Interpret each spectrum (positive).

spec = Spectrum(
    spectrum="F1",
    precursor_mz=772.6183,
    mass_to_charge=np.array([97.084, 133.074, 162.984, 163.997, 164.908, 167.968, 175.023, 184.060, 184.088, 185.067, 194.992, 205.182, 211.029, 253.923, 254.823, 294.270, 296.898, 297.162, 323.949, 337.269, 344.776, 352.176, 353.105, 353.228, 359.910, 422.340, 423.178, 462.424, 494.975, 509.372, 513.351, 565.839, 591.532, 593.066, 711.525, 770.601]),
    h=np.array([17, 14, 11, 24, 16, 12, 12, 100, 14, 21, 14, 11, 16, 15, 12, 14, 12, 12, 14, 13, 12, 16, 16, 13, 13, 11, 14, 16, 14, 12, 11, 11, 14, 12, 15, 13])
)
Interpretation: Tentative composition C44H87NO7P+. This scan alone may not settle the call. Retention time: 10.3 min.

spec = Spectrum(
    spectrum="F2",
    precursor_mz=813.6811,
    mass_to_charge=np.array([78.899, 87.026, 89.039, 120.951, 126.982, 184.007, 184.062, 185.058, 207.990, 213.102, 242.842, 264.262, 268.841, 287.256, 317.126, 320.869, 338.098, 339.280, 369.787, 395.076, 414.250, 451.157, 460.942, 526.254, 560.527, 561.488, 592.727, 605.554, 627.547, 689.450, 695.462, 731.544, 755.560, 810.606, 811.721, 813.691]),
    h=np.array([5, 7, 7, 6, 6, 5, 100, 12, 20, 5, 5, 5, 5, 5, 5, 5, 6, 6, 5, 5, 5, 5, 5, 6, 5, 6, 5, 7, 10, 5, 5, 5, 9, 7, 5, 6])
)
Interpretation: Tentatively the lipid SM 42:2;O2 (C47H93N2O6P, [M+H]+). This scan alone may not settle the call. Retention time: 9.8 min.

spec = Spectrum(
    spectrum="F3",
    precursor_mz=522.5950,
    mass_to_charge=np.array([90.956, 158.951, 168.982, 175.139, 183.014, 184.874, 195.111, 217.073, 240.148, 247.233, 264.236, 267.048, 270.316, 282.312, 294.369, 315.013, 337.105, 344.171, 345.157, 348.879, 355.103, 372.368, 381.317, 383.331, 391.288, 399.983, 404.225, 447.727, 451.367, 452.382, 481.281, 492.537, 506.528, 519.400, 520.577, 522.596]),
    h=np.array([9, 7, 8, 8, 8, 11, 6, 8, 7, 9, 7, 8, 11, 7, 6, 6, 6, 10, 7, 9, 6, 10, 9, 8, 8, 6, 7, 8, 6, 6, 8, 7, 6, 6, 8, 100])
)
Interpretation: Tentative composition C36H76N+. Retention time: 9.8 min.

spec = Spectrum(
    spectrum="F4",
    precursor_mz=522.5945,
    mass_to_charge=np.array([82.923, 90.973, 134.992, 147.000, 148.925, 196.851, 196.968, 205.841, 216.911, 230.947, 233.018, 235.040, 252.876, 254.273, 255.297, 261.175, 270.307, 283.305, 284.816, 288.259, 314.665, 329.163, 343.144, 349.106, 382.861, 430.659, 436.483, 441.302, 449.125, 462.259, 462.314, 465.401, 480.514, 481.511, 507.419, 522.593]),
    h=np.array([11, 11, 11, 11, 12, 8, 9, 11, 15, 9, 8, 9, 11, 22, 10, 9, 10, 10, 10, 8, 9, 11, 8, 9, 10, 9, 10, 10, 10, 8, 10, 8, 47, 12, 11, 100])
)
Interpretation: Tentative composition C36H76N+. This scan alone may not settle the call. Some main peaks are unassigned, so the spectrum may be mixed. Retention time: 10.4 min.

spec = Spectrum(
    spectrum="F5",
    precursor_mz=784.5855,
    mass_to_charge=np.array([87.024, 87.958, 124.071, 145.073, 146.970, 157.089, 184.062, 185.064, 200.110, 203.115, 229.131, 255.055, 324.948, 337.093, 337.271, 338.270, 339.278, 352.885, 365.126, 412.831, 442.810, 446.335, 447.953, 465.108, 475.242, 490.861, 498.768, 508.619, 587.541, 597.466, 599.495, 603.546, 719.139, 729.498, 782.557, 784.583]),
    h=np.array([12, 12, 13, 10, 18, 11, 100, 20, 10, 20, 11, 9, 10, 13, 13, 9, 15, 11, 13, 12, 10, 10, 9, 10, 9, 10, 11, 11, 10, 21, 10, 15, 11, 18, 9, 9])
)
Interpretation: Tentatively the lipid PC 36:3 (C44H82NO8P, [M+H]+). This scan alone may not settle the call. Retention time: 10.3 min.

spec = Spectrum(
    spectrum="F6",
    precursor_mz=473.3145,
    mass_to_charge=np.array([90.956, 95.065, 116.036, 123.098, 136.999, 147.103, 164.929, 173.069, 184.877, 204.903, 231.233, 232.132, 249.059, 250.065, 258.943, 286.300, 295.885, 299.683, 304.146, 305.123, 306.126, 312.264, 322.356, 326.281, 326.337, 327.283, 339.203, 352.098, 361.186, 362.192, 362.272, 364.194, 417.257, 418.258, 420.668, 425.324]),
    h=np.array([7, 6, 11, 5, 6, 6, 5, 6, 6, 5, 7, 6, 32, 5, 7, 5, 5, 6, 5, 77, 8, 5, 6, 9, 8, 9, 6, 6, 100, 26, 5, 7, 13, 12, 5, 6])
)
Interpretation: Tentative composition C29H46O3P+. This scan alone may not settle the call. Some main peaks are unassigned, so the spectrum may be mixed. Retention time: 9.7 min.

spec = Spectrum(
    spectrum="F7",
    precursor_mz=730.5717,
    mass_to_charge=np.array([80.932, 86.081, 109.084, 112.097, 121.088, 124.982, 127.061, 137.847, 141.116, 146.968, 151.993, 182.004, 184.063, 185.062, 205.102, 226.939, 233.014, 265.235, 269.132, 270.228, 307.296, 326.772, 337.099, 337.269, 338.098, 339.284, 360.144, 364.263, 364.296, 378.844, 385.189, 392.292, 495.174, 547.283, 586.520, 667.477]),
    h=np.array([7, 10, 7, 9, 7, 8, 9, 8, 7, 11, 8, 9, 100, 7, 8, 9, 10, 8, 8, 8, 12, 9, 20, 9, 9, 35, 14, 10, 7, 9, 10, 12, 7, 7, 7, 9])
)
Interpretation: Tentative composition C41H81NO7P+. This scan alone may not settle the call. Some main peaks are unassigned, so the spectrum may be mixed. Retention time: 9.8 min.

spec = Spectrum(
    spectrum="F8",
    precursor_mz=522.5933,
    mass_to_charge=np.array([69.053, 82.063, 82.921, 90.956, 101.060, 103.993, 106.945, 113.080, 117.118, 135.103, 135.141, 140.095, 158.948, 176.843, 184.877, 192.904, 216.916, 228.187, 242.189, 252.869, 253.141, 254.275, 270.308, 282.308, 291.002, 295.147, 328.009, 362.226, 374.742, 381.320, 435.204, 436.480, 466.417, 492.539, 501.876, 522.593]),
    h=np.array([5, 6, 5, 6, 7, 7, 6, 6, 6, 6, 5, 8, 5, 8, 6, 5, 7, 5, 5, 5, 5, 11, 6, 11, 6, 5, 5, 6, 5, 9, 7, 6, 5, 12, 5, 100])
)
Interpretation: Tentative composition C36H76N+. This scan alone may not settle the call. Retention time: 10.8 min.

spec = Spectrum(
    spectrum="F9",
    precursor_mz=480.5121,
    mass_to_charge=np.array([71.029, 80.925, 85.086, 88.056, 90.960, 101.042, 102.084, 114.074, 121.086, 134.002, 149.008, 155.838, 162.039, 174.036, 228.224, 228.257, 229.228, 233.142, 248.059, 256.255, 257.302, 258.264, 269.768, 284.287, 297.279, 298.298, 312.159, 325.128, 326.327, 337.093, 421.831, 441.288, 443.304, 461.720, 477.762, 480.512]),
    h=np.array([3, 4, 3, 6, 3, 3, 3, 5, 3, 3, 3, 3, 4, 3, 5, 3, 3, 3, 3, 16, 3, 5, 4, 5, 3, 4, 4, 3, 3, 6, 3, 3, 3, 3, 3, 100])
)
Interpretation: Tentative composition C32H66NO+. This scan alone may not settle the call. Retention time: 10.2 min.

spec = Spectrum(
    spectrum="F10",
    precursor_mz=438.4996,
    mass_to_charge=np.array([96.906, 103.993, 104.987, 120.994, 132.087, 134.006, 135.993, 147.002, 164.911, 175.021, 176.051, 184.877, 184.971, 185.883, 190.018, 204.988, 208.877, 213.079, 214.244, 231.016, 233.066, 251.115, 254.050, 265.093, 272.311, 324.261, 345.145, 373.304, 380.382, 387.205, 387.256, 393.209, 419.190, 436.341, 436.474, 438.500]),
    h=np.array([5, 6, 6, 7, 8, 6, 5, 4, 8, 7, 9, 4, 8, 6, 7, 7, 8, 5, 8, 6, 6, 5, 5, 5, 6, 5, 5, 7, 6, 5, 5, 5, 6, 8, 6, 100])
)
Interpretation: Tentative composition C30H64N+. This scan alone may not settle the call. Retention time: 10.9 min.

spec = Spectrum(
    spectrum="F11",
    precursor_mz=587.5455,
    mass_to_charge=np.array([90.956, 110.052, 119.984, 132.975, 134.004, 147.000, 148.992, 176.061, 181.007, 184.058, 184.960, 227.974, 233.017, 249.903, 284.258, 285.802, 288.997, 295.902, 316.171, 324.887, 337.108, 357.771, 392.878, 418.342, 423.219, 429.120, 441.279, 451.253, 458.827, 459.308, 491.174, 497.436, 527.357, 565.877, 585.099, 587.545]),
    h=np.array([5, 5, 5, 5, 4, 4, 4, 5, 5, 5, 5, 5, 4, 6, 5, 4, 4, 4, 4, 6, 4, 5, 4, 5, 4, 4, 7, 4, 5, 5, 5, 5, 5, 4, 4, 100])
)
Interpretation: Tentative composition C36H72N2NaO2+. This ion alone may not settle the call. Retention time: 10.4 min.

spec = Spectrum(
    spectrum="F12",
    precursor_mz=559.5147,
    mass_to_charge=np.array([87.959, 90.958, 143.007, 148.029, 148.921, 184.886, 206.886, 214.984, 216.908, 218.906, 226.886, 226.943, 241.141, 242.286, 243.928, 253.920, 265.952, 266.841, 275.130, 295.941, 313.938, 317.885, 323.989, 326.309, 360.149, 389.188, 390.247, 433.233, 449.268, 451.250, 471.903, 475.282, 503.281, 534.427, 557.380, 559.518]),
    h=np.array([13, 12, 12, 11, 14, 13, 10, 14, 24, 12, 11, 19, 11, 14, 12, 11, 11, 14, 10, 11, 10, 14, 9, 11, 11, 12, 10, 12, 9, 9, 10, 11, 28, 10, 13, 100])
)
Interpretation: Tentative composition C34H68N2NaO2+. This ion alone may not settle the call. Some main peaks are unassigned, so the spectrum may be mixed. Retention time: 11.1 min.

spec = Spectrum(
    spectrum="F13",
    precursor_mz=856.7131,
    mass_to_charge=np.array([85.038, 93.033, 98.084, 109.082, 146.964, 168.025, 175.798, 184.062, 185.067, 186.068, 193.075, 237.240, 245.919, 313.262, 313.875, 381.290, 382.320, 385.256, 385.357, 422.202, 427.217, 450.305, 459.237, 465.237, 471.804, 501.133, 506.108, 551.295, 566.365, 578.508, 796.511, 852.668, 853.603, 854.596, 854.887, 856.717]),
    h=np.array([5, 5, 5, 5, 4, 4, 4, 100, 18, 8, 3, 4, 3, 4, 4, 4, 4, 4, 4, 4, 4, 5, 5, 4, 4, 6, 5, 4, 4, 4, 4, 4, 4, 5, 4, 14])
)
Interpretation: Tentative composition C50H99NO7P+. This scan alone may not settle the call. Some main peaks are unassigned, so the spectrum may be mixed. Retention time: 9.2 min.

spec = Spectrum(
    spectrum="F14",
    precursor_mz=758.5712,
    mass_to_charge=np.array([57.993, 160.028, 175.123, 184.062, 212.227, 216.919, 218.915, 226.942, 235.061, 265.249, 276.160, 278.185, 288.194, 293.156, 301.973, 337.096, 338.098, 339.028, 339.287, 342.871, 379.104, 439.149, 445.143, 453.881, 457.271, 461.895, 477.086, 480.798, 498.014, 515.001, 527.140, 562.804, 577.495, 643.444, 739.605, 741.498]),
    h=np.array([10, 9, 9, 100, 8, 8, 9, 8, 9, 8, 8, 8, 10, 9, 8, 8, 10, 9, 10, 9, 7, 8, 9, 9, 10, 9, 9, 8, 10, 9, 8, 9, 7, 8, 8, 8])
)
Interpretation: Tentative composition C42H81NO8P+. This scan alone may not settle the call. Retention time: 10.4 min.

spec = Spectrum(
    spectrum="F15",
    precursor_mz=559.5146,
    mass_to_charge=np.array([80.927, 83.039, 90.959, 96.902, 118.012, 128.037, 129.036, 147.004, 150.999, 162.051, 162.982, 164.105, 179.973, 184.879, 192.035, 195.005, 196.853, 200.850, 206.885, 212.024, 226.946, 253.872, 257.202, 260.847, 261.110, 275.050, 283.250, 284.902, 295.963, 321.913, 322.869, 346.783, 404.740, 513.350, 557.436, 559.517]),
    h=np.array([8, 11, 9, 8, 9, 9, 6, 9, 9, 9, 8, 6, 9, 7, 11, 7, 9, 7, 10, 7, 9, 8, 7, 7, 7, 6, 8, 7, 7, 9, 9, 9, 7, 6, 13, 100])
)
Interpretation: Tentative composition C34H68N2NaO2+. This ion alone may not settle the call. Retention time: 10.5 min.

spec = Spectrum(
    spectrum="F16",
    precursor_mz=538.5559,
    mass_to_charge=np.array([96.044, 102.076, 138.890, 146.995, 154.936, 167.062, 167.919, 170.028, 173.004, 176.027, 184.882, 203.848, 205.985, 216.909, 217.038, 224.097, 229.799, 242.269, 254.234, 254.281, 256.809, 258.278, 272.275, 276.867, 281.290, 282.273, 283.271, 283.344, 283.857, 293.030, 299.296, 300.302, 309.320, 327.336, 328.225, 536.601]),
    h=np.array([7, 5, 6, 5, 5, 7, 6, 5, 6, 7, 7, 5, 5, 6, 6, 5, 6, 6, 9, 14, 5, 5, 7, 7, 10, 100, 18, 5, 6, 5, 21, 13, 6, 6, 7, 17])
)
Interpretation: Tentative composition C35H72NO2+. Some main peaks are unassigned, so the spectrum may be mixed. Retention time: 10.5 min.

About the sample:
Source: Homo sapiens
Acquired on: maXis
Material: sputum
Method: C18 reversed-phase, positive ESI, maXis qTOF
Data set: Cross Sectional CF Sputum Samples
Tags: cystic fibrosis, sputum
